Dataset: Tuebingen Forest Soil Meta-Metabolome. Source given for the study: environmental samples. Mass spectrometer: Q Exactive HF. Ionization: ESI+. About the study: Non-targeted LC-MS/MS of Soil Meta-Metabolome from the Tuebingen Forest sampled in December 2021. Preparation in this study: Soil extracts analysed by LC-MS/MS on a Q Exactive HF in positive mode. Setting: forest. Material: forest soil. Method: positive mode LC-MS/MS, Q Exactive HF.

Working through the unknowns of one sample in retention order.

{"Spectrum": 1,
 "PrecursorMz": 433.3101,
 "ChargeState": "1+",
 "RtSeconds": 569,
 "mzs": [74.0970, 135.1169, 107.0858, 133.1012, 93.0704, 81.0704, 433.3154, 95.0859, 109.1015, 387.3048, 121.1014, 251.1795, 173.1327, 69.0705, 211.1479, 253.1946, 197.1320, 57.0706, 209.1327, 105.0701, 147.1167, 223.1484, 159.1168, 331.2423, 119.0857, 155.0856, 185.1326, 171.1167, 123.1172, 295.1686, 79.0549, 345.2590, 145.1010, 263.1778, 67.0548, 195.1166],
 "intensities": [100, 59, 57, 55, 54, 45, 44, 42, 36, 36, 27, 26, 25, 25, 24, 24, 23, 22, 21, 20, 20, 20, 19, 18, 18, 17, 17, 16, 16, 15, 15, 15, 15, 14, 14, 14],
 "ann": ["", "C10H15+", "C8H11+", "", "C7H9+", "C6H9+", "precursor", "C7H11+", "C8H13+", "C29H39+ (CH2O2 lost)", "", "C19H23+ (C11H18O2 lost)", "C13H17+", "C5H9+", "C16H19+", "C19H25+ (C11H16O2 lost)", "C15H17+", "C4H9+", "C16H17+", "C8H9+", "C11H15+", "C17H19+", "C12H15+", "C25H31+ (C5H10O2 lost)", "C9H11+", "C12H11+", "C14H17+", "C13H15+", "C9H15+", "C20H23O2+ (C10H18 lost)", "C6H7+", "C26H33+ (C4H8O2 lost)", "C11H13+", "", "C5H7+", "C15H15+"]}
Call: Composition C30H41O2+; not identified further. Likely class: Prenol lipids.

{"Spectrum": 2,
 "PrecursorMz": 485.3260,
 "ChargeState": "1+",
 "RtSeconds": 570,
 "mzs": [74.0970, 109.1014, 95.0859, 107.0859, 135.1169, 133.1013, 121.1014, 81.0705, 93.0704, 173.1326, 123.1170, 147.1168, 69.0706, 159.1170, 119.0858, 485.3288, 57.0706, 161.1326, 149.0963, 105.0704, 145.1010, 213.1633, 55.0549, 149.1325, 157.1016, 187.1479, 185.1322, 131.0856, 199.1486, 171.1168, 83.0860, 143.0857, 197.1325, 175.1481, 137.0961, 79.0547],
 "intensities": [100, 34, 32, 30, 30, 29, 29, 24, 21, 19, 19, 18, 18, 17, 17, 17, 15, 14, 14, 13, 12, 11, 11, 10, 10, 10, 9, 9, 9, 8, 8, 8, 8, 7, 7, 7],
 "ann": ["", "C8H13+", "C7H11+", "C8H11+", "C10H15+", "", "", "C6H9+", "C7H9+", "C13H17+", "C9H15+", "C11H15+", "C5H9+", "C12H15+", "C9H11+", "precursor", "C4H9+", "C12H17+", "C10H13O+", "C8H9+", "C11H13+", "C16H21+", "C4H7+", "C11H17+", "C12H13+", "C14H19+", "C14H17+", "C10H11+", "C15H19+", "C13H15+", "C6H11+", "C11H11+", "C15H17+", "C13H19+", "C9H13O+", "C6H7+"]}
Call: Composition C30H45O5+; not identified further.

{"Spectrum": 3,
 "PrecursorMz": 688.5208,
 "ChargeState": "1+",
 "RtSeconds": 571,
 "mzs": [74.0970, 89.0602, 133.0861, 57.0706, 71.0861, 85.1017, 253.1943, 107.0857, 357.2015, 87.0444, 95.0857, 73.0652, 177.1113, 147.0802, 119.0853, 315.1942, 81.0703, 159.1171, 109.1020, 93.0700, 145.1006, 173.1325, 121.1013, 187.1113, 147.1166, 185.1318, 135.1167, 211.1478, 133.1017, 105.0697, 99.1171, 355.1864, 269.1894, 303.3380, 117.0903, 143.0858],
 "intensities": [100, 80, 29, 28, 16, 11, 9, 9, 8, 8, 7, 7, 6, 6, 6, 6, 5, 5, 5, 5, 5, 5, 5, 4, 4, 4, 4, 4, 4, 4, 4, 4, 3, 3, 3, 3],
 "ann": ["", "C4H9O2+", "", "C4H9+", "C5H11+", "C6H13+", "", "C8H11+", "", "C4H7O2+", "C7H11+", "C4H9O+", "", "C10H11O+", "C9H11+", "", "C6H9+", "C12H15+", "C8H13+", "C7H9+", "C11H13+", "C13H17+", "", "C13H15O+", "C11H15+", "C14H17+", "C10H15+", "", "", "", "", "", "", "", "", ""]}
Call: Best ion formula, uncertain: C34H74NO12+.

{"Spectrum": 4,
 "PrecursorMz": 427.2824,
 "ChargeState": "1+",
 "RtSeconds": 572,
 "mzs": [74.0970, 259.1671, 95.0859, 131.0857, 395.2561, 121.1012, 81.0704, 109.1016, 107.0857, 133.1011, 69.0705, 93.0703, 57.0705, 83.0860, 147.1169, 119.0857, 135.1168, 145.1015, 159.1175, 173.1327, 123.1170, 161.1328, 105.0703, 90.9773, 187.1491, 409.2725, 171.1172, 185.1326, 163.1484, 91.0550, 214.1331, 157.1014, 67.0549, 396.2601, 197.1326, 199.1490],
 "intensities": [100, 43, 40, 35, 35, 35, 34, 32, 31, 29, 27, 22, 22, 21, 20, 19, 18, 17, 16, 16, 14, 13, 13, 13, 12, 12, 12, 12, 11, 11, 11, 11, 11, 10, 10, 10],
 "ann": ["", "C15H24NaO2+ (C10H16O2 lost)", "C7H11+", "C10H11+", "C24H36NaO3+ (CH4O lost)", "", "C6H9+", "C8H13+", "C8H11+", "", "C5H9+", "C7H9+", "C4H9+", "C6H11+", "C11H15+", "C9H11+", "C10H15+", "C11H13+", "C12H15+", "C13H17+", "C9H15+", "C12H17+", "C8H9+", "", "C14H19+", "C25H38NaO3+ (H2O lost)", "C13H15+", "C14H17+", "C12H19+", "C7H7+", "C13H19NaO+•", "C12H13+", "C5H7+", "", "C15H17+", "C15H19+"]}
Call: Best ion formula, uncertain: C25H40NaO4+. Another ion of the same compound would help confirm this.

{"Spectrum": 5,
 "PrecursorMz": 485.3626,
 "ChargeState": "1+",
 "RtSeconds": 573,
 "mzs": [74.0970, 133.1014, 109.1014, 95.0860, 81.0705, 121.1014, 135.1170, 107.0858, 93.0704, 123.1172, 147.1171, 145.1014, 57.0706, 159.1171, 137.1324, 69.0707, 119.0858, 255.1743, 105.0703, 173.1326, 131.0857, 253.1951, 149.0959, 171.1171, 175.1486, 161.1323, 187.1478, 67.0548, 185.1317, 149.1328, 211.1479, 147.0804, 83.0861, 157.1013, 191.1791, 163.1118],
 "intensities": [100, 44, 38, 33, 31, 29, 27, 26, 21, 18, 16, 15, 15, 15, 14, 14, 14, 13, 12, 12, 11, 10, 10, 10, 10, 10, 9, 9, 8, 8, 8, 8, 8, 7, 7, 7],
 "ann": ["", "", "C8H13+", "C7H11+", "C6H9+", "", "C10H15+", "C8H11+", "C7H9+", "C9H15+", "C11H15+", "C11H13+", "C4H9+", "C12H15+", "C10H17+", "C5H9+", "C9H11+", "C18H23O+", "C8H9+", "C13H17+", "C10H11+", "C19H25+", "C10H13O+", "C13H15+", "C13H19+", "C12H17+", "C14H19+", "C5H7+", "", "C11H17+", "C16H19+", "C10H11O+", "C6H11+", "C12H13+", "C14H23+", "C11H15O+"]}
Call: Composition C31H49O4+; not identified further.

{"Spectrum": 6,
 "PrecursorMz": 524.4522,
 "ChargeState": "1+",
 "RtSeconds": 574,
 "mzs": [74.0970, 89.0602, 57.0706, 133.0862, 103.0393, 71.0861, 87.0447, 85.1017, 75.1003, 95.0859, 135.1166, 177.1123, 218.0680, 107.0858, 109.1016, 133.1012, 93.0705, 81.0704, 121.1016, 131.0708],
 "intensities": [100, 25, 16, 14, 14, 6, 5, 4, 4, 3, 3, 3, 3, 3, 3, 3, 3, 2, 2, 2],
 "ann": ["", "", "C4H9+", "", "C4H7O3+", "C5H11+", "C4H7O2+", "", "", "", "", "", "", "", "", "", "", "", "", ""]}
Call: Best ion formula, uncertain: C28H62NO7+. Likely class: Organooxygen compounds. This scan alone may not settle the call.

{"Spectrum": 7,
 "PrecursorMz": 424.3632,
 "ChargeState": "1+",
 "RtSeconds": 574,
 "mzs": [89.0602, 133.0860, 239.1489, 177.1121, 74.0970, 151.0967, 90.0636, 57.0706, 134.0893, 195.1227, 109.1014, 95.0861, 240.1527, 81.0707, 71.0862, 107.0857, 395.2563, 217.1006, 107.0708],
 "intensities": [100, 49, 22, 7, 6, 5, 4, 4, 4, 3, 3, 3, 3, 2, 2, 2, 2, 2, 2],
 "ann": ["", "", "C10H23O6+ (C12H27N lost)", "", "", "C6H15O4+", "", "", "", "", "", "", "", "", "", "", "", "", ""]}
Call: Likely Laureth-5, CCCCCCCCCCCCOCCOCCOCCOCCOCCO or a close isomer (C22H46O6, [M+NH4]+). Likely class: Organooxygen compounds.
Structure candidates for C22H46O6 [M+NH4]+, most likely first: Laureth-5, CCCCCCCCCCCCOCCOCCOCCOCCOCCO, p=0.77; something else, p=0.23

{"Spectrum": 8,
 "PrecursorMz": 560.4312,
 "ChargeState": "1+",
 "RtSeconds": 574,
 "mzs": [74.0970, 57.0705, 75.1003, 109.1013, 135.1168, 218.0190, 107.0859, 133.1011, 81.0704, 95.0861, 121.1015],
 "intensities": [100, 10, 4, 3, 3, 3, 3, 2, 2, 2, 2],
 "ann": ["C4H12N+", "C4H9+", "", "", "", "", "", "", "", "", ""]}
Call: Best ion formula, uncertain: C34H58NO5+.

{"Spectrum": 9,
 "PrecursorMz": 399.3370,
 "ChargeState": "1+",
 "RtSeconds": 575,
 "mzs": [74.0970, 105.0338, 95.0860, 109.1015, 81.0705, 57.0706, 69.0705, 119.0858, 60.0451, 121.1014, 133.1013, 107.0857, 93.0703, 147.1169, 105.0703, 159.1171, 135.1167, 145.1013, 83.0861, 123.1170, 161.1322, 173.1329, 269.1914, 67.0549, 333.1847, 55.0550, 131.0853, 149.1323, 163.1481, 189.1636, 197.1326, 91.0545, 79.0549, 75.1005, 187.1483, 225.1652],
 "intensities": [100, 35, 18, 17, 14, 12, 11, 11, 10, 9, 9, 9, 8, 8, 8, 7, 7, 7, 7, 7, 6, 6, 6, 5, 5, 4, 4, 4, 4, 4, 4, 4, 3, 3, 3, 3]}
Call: Low-mass fragments fit 173.1329 C13H17+, 161.1322 C12H17+, 159.1171 C12H15+, 147.1169 C11H15+, 145.1013 C11H13+, 135.1167 C10H15+, 123.1170 C9H15+, 119.0858 C9H11+, 109.1015 C8H13+, 107.0857 C8H11+, 105.0703 C8H9+, 95.0860 C7H11+, 93.0703 C7H9+, 83.0861 C6H11+.

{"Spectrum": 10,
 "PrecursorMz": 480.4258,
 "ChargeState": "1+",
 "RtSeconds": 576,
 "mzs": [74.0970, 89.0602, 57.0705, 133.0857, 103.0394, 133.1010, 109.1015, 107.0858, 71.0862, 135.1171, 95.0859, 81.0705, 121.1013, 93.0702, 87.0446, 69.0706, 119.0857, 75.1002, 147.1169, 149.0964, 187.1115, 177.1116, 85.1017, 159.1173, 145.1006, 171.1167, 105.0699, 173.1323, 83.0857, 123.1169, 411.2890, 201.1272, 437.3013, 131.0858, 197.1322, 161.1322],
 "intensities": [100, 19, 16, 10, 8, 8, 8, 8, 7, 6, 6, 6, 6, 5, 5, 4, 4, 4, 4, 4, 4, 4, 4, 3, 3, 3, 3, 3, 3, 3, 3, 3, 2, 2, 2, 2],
 "ann": ["", "", "C4H9+", "", "C4H7O3+", "", "C8H13+", "C8H11+", "C5H11+", "C10H15+", "C7H11+", "C6H9+", "", "C7H9+", "C4H7O2+", "C5H9+", "C9H11+", "", "", "", "", "", "", "", "", "", "", "", "", "", "", "", "", "", "", ""]}
Call: Best ion formula, uncertain: C26H58NO6+. Likely class: Organooxygen compounds. This scan alone may not settle the call.

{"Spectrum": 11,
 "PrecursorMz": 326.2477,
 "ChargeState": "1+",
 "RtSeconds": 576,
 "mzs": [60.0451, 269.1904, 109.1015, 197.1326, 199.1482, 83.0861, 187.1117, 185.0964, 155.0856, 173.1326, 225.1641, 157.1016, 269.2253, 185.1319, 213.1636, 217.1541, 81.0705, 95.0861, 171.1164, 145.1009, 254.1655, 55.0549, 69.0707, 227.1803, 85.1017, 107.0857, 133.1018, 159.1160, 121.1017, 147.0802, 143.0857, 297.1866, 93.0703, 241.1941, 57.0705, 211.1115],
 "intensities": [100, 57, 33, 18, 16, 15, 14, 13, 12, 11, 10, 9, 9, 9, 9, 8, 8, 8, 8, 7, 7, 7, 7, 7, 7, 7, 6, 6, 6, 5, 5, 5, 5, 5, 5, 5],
 "ann": ["C2H6NO+", "C19H25O+ (C3H7N lost)", "C8H13+", "C15H17+ (C7H15NO lost)", "C15H19+ (C7H13NO lost)", "C6H11+", "C13H15O+ (C9H17N lost)", "C13H13O+ (C9H19N lost)", "C12H11+ (C10H21NO lost)", "C13H17+ (C9H15NO lost)", "C17H21+ (C5H11NO lost)", "C12H13+ (C10H19NO lost)", "", "C14H17+ (C8H15NO lost)", "C16H21+ (C6H11NO lost)", "", "C6H9+", "C7H11+", "C13H15+ (C9H17NO lost)", "C11H13+ (C11H19NO lost)", "", "C4H7+", "C5H9+", "C17H23+ (C5H9NO lost)", "C6H13+", "C8H11+", "", "C12H15+ (C10H17NO lost)", "", "C10H11O+ (C12H21N lost)", "C11H11+ (C11H21NO lost)", "", "C7H9+", "", "C4H9+", "C15H15O+ (C7H17N lost)"]}
Call: C22H32NO+; most likely C22H31NO as [M+H]+. No structure assigned.

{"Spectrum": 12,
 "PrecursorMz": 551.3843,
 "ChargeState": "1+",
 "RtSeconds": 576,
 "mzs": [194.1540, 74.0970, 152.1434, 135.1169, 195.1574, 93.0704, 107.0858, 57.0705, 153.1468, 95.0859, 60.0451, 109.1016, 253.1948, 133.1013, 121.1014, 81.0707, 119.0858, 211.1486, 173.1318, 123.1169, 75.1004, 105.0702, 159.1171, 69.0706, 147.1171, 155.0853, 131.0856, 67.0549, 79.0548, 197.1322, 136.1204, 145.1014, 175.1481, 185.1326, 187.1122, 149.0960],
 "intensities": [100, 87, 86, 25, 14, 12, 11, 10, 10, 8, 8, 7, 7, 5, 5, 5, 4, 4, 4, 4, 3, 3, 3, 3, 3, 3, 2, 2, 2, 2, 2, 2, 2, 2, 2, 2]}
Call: Low-mass fragments fit 152.1434 C10H18N+, 135.1169 C10H15+, 109.1016 C8H13+, 107.0858 C8H11+, 95.0859 C7H11+, 93.0704 C7H9+.

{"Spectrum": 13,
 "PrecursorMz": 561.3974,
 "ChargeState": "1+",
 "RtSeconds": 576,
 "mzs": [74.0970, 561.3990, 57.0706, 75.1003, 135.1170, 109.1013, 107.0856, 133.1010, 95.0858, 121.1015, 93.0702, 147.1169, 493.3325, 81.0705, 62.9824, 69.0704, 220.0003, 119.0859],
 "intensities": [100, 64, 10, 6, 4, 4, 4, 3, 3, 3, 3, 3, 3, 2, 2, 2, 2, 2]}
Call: Best ion formula, uncertain: C28H58NaO9+. Another ion of the same compound would help confirm this. Some main peaks are unassigned, so the spectrum may be mixed.

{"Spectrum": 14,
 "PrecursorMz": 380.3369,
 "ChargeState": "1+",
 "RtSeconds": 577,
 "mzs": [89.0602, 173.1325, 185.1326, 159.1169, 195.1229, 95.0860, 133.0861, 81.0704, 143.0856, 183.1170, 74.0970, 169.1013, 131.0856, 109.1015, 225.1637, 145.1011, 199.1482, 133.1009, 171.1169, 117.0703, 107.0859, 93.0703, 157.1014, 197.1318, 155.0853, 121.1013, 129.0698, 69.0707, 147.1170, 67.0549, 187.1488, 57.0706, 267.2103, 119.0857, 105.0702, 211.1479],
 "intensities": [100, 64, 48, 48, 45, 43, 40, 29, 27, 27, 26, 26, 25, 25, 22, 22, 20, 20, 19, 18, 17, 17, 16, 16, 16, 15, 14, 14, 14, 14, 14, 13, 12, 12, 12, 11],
 "ann": ["", "C13H17+", "", "C12H15+", "C8H19O5+ (C12H27N lost)", "C7H11+", "", "C6H9+", "", "", "", "", "C10H11+", "C8H13+", "", "C11H13+", "", "", "", "C9H9+", "C8H11+", "C7H9+", "", "", "", "", "", "C5H9+", "C11H15+", "C5H7+", "C14H19+ (C6H27NO5 lost)", "C4H9+", "", "C9H11+", "C8H9+", ""]}
Call: Best ion formula, uncertain: C20H46NO5+. This scan alone may not settle the call.

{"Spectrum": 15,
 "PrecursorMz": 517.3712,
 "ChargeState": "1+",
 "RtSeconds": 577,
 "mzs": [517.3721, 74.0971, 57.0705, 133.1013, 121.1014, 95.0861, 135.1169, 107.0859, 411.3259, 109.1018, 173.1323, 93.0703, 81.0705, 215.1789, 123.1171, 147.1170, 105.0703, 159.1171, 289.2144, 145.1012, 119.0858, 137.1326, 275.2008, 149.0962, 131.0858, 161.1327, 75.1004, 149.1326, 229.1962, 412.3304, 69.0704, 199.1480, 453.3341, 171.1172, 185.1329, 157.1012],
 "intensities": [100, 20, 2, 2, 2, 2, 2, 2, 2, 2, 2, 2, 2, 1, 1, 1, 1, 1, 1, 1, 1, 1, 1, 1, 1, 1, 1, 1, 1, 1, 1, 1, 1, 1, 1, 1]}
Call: Best ion formula, uncertain: C26H54NaO8+. Another ion of the same compound would help confirm this.
